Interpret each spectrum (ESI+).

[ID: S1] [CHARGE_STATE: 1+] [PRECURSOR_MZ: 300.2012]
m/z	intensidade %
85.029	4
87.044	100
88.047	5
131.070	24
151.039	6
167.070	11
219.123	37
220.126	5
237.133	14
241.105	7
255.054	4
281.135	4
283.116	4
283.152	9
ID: Tentatively Hexaethylene glycol, OCCOCCOCCOCCOCCOCCO (C12H26O7, [M+NH4]+). Estimated probability 0.58. Retention time: 38 s.
Chance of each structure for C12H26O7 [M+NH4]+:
  Hexaethylene glycol, OCCOCCOCCOCCOCCOCCO, p=0.58
  something else, p=0.42

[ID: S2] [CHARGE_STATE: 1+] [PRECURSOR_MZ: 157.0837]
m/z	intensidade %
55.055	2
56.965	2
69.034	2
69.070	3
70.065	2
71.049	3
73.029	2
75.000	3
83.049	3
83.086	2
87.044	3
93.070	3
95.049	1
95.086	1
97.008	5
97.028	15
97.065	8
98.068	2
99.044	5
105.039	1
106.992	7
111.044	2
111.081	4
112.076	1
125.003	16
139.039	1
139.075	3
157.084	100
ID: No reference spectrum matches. Formula: undetermined. By mass alone: 111.044 C6H7O2+, 99.044 C5H7O2+, 97.028 C5H5O2+, 87.044 C4H7O2+, 83.049 C5H7O+. Retention time: 38 s.

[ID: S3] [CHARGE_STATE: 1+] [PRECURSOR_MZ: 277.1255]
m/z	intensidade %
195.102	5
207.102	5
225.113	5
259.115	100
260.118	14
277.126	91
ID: C10H22NaO7+; most likely C10H22O7 as [M+Na]+. No structure assigned. A better scan would help confirm this. Estimated probability 0.71. Retention time: 38 s.

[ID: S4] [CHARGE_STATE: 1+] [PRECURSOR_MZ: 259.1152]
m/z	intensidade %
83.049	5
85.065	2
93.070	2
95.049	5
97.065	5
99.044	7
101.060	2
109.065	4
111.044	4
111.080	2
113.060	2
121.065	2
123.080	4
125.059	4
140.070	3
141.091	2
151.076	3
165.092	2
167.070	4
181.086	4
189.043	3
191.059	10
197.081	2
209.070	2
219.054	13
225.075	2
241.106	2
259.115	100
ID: Tentative composition C10H20NaO6+. This ion alone may not settle the call. Estimated probability 0.71. Retention time: 38 s.

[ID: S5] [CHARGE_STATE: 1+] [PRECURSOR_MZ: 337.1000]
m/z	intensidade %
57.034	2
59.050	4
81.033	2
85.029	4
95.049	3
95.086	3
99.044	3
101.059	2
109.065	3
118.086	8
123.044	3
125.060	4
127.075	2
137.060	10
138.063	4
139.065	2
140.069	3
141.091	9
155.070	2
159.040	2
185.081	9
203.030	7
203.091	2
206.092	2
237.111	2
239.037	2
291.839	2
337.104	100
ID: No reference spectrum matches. Ranked ion formulas (unconfirmed): C13H18N2NaO7+ (96% of fragment height). By mass alone: 141.091 C8H13O2+, 125.060 C7H9O2+, 118.086 C5H12NO2+, 85.029 C4H5O2+, 59.050 C3H7O+. Retention time: 39 s.

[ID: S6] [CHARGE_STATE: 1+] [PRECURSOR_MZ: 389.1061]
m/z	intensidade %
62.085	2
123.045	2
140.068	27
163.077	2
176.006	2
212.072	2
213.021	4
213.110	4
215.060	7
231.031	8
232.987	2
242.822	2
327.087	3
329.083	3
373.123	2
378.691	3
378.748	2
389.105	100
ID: Ion formula C14H22NaO11+; adduct and structure open. This ion alone may not settle the call. Retention time: 40 s.

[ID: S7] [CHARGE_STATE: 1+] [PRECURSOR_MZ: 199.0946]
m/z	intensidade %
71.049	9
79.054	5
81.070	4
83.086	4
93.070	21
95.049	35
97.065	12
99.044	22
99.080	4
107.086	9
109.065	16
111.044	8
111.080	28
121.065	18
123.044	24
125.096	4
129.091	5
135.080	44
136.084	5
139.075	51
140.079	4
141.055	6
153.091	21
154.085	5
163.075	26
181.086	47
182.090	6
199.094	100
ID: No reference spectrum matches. Formula: undetermined. By mass alone: 135.080 C9H11O+, 123.044 C7H7O2+, 111.080 C7H11O+, 99.044 C5H7O2+, 95.049 C6H7O+. Retention time: 40 s.

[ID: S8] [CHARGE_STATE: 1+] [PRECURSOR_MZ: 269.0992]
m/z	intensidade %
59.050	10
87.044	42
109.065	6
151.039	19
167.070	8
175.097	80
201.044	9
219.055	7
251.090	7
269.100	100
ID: C11H18NaO6+; most likely C11H18O6 as [M+Na]+. No structure assigned. A better scan would help confirm this. Estimated probability 0.78. Retention time: 40 s.

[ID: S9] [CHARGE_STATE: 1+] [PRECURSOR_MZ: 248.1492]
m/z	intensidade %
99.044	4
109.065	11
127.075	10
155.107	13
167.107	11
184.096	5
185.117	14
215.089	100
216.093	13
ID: C11H22NO5+; most likely C11H18O5 as [M+NH4]+. No structure assigned. Some main peaks are unassigned, so the spectrum may be mixed. Retention time: 42 s.

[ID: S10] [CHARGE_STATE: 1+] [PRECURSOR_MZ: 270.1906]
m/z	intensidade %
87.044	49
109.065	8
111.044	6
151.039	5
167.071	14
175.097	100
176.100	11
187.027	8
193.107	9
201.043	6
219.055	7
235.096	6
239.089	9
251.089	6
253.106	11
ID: Tentative composition C11H28NO6+. Estimated probability 0.65. Retention time: 42 s.

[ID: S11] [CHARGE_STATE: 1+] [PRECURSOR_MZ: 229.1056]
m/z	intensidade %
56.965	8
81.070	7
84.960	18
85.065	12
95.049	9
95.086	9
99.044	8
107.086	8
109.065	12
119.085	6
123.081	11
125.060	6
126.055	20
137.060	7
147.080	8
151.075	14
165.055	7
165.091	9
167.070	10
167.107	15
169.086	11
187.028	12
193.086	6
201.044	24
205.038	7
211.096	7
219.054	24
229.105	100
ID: Tentative composition C9H18NaO5+. A better scan would help confirm this. Retention time: 42 s.

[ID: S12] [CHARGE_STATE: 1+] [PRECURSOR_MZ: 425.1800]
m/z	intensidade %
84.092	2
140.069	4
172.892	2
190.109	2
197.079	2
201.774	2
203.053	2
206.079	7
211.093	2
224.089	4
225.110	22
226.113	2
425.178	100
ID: C19H30NaO9+; most likely C19H30O9 as [M+Na]+. No structure assigned. This ion alone may not settle the call. Estimated probability 0.78. Retention time: 43 s.

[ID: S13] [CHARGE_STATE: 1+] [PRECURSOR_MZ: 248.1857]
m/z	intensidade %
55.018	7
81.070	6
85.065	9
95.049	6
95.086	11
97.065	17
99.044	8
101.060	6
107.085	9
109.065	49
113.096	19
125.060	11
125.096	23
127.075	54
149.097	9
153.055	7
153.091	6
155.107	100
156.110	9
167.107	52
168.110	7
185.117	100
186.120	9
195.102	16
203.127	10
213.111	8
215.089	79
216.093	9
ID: C12H26NO4+; most likely C12H22O4 as [M+NH4]+. No structure assigned. Estimated probability 0.80. Retention time: 43 s.

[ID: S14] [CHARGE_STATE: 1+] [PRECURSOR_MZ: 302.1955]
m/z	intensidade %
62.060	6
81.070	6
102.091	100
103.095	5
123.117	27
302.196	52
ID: Tentatively CC1(C)CC(OC(=O)CCC(=O)O)CC(C)(C)N1CCO (C15H27NO5, [M+H]+). Estimated probability 0.66. Retention time: 44 s.
Chance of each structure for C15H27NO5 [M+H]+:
  CC1(C)CC(OC(=O)CCC(=O)O)CC(C)(C)N1CCO, p=0.66
  CC1(C)CC(O)CC(C)(C)N1CCOC(=O)CCC(=O)O, p=0.05
  CCON1C(C)(C)CC(OC(=O)CCC(=O)O)CC1(C)C, p=0.04
  CC(O)N1C(C)(C)CC(OC(=O)CCC(=O)O)CC1(C)C, p=0.03
  something else, p=0.22

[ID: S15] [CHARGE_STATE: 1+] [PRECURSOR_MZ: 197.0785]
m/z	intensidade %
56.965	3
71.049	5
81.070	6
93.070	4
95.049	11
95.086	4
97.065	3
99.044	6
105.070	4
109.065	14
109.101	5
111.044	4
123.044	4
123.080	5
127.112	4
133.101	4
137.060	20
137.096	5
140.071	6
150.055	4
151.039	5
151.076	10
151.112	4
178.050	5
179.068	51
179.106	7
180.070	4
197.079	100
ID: C8H14NaO4+; most likely C8H14O4 as [M+Na]+. No structure assigned. Estimated probability 0.77. Retention time: 44 s.

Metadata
Organism: Homo sapiens
MS platform: Q Exactive
Extract: ethanol-water (9:1)
Time: day 14
Material: oral cavity swab
Method: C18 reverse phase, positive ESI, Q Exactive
